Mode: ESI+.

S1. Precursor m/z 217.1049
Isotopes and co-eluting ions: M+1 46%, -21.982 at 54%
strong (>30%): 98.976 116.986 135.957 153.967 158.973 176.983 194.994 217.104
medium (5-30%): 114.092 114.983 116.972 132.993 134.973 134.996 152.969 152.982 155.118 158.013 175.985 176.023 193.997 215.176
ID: By mass alone: 114.092 C6H12NO+. Retention time: 1.7 min. Collision energy 30.

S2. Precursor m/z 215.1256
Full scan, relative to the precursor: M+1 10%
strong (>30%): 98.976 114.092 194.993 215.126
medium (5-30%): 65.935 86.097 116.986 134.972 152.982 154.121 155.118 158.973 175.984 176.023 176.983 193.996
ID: By mass alone: 155.118 C8H15N2O+, 86.097 C5H12N+. Commonly read as 86.097 (leucine or isoleucine immonium), though other structures fit. Retention time: 1.3 min. Collision energy 30.

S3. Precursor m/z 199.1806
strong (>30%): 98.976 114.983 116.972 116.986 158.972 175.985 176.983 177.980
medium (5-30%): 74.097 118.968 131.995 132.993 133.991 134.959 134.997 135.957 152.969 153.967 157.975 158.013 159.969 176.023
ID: Tentative composition C11H23N2O+. This ion alone may not settle the call. Much of the strong signal is not assigned to this ion. The spectrum may be mixed. Retention time: 0.2 min. Collision energy 30.

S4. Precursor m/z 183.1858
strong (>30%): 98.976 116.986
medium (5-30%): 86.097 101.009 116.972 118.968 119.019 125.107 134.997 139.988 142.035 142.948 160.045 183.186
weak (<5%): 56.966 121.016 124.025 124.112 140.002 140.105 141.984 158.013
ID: Tentative composition C11H23N2+. The call may need more than this one scan. Much of the strong signal is not assigned to this ion. The spectrum may be mixed. Retention time: 0.8 min. Collision energy 30.

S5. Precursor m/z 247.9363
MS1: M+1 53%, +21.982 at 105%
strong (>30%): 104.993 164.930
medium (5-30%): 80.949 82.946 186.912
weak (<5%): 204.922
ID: Reads as inorganic or metal-containing ion. Retention time: 1.1 min. Collision energy 30.

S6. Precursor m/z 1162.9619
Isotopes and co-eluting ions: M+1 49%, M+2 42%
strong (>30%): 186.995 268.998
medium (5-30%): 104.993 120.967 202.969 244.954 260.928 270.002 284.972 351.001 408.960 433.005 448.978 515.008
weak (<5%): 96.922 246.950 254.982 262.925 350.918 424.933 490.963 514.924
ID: Reads as salt cluster ion (C24H39O28ClPNa14+). Retention time: 1.1 min. Collision energy 30.

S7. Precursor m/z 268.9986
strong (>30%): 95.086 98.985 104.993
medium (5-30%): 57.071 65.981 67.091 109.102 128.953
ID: Not annotated. The spectrum may be mixed. Retention time: 0.2 min. Collision energy 30.

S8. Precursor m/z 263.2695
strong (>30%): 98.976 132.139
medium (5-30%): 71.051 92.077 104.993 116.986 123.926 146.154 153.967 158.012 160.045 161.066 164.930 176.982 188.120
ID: Tentative composition C14H35N2O2+. Much of the strong signal is not assigned to this ion. The spectrum may be mixed. Retention time: 0.8 min. Collision energy 30.

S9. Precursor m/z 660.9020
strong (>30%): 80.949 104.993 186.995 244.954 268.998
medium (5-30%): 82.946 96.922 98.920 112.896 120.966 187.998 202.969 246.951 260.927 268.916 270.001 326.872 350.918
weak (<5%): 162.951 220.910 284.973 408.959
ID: Reads as inorganic or metal-containing ion. The spectrum may be mixed. Retention time: 1.0 min. Collision energy 30.

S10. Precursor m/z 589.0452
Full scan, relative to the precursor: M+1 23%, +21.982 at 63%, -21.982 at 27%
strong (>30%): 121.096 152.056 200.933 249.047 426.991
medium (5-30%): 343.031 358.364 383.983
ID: The ion is C15H24N2NaO17P2+. Retention time: 0.8 min. Collision energy 30.

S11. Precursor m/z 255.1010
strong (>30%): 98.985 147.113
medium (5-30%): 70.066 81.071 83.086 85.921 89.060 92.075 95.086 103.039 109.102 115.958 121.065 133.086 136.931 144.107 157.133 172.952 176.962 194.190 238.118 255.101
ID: By mass alone: 133.086 C6H13O3+, 109.102 C8H13+, 103.039 C4H7O3+, 95.086 C7H11+, 89.060 C4H9O2+, 81.071 C6H9+, 70.066 C4H8N+. Commonly read as 89.060 (polyethylene glycol unit), though other structures fit. The spectrum may be mixed. Retention time: 0.9 min. Collision energy 30.

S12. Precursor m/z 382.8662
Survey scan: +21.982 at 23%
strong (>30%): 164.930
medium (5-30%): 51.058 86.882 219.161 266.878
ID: Reads as inorganic or metal-containing ion. Retention time: 2.5 min. Collision energy 30.

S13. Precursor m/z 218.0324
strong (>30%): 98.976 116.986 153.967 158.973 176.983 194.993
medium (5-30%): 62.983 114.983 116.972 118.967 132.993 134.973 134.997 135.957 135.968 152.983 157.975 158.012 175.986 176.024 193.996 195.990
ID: Reads as inorganic or metal-containing ion. The spectrum may be mixed. Retention time: 0.8 min. Collision energy 30.

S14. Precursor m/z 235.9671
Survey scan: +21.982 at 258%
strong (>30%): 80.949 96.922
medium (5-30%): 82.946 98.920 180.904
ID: Reads as inorganic or metal-containing ion. Retention time: 1.0 min. Collision energy 30.

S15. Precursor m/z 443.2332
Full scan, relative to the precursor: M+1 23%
strong (>30%): 59.061 [C2H7N2+]
medium (5-30%): 105.944 184.041 [C11H6NO2+] 443.231 [C28H31N2O3+ precursor]
weak (<5%): 90.003 104.993
ID: Tentative composition C28H31N2O3+. Retention time: 2.8 min. Collision energy 30.
Chance of each structure for C28H30N2O3 [M+H]+: Rhodamine B, CCN(CC)c1ccc2c(-c3ccccc3C(=O)[O-])c3ccc(=[N+](CC)CC)cc-3oc2c1, p=30%; something else, p=70%

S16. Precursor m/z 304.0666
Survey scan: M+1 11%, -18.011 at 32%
strong (>30%): 84.045 [C4H6NO+] 102.055 [C4H8NO2+] 130.050 [C5H8NO3+] 148.060 [C5H10NO4+] 212.055
medium (5-30%): 59.061 81.030 89.061 [C4H9O2+] 99.071 102.092 123.040 230.267
ID: Tentative composition C11H14NO9+. Class: Carboxylic acids and derivatives. Retention time: 0.8 min. Collision energy 30.

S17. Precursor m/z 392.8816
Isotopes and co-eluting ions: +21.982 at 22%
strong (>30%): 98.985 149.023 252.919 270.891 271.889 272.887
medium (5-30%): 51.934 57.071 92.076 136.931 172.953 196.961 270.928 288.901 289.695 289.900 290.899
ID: Reads as inorganic or metal-containing ion. Retention time: 0.9 min. Collision energy 30.

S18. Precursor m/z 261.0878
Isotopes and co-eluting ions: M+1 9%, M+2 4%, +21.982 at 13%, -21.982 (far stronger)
strong (>30%): 104.107 [C5H14NO+]
medium (5-30%): 86.097 [C5H12N+] 105.111 125.000 164.930 184.073 258.110 261.088 [C8H18N2NaO4S+ precursor]
ID: [M+Na]+ of C8H18N2O4S, probably 4-(2-Hydroxyethyl)-1-piperazineethanesulfonic acid, O=S(=O)(O)CCN1CCN(CCO)CC1. Class: Diazinanes. This ion alone may not settle the call. Retention time: 0.9 min. Collision energy 30.

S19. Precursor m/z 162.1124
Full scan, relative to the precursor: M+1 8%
strong (>30%): 162.112 [C7H16NO3+ precursor]
medium (5-30%): 60.082 [C3H10N+] 98.985 102.092 [C5H12NO+ (C2H4O2 lost)] 103.039 [C4H7O3+ (C3H9N lost)]
weak (<5%): 61.029 [C2H5O2+] 62.983 70.066 [C4H8N+ (C3H8O3 lost)] 74.061 85.029 [C4H5O2+ (C3H11NO lost)] 98.061 [C5H8NO+ (C2H8O2 lost)] 100.989 101.060 [C5H9O2+ (C2H7NO lost)] 102.056 [C4H8NO2+ (C3H8O lost)] 102.128 104.043 114.055 116.071 120.066 120.966 123.056 160.133
ID: The ion is C7H16NO3+. Retention time: 0.9 min. Collision energy 30.

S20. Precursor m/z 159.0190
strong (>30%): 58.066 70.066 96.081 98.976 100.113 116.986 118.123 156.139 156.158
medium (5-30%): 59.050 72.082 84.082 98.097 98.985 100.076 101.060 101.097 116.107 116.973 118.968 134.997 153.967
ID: No annotation. The spectrum may be mixed. Retention time: 0.6 min. Collision energy 30.

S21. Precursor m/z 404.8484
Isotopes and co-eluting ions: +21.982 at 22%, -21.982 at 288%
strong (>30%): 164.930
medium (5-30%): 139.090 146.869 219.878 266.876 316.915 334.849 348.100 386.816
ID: Reads as inorganic or metal-containing ion. Retention time: 1.8 min. Collision energy 30.

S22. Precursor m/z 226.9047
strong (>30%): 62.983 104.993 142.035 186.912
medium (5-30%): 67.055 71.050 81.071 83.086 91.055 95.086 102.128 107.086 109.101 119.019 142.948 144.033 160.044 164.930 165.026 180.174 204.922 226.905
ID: Not annotated. The spectrum may be mixed. Retention time: 1.3 min. Collision energy 30.

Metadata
Sample origin: Homo sapiens
Acquired on: Thermo Q Exactive Orbitrap
Strain: mobilized peripheral blood CD34+ cells
Material: cultured cells
Run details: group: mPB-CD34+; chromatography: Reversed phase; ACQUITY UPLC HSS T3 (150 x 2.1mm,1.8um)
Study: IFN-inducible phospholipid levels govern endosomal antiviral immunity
